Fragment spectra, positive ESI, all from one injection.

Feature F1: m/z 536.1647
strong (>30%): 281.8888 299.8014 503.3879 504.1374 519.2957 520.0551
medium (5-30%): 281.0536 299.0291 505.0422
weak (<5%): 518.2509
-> Reads as siloxane background ion. This scan alone may not settle the call. Retention time: 3298 s.

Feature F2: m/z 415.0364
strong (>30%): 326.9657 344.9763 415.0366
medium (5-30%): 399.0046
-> Reads as inorganic or metal-containing ion. Retention time: 3300 s.

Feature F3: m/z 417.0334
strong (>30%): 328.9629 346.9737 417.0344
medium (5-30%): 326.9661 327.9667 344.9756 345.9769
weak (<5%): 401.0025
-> Reads as inorganic or metal-containing ion. Retention time: 3307 s.

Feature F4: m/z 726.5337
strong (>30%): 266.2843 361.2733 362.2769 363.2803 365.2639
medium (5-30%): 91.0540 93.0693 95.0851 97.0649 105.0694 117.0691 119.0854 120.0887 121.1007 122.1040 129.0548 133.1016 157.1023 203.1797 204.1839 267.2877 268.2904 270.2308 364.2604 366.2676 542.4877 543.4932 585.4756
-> Best ion formula, uncertain: C41H75NO7P+. Class: Glycerophospholipids. The selected precursor is its M+2 isotope peak. Retention time: 3314 s.

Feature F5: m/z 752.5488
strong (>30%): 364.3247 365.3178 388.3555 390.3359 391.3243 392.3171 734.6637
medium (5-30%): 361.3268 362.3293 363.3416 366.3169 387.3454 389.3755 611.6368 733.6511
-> A weak lead: PE 38:4, C43H78NO8P, [M+H-H2O]+. The selected precursor is its M+2 isotope peak. Retention time: 3336 s.

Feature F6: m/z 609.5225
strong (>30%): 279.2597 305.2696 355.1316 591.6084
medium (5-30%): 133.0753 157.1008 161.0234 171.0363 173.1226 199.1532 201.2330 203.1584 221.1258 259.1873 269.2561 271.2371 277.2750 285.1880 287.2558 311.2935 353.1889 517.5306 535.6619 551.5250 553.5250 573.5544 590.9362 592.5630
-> Low-mass fragments fit 157.1008 C12H13+, 133.0753 C8H9N2+. Retention time: 3346 s.

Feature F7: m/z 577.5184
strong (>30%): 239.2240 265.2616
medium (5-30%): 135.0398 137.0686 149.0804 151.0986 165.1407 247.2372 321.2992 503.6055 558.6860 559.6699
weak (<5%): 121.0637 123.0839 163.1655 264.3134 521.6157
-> Composition C37H69O4+; not identified further. This scan alone may not settle the call. Some main peaks are unassigned, so the spectrum may be mixed. Retention time: 3363 s.

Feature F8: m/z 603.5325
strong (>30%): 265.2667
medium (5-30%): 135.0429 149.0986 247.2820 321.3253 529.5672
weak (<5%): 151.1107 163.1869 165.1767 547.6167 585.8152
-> Composition C39H71O4+; not identified further. This scan alone may not settle the call. Some main peaks are unassigned, so the spectrum may be mixed. Retention time: 3385 s.

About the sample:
Source: Homo sapiens
MS platform: LTQ Orbitrap Velos
Treatment: icMERS-CoV infection
Material: primary lung fibroblasts
Method: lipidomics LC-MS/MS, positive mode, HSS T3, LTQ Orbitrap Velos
Time: 12 h
Project: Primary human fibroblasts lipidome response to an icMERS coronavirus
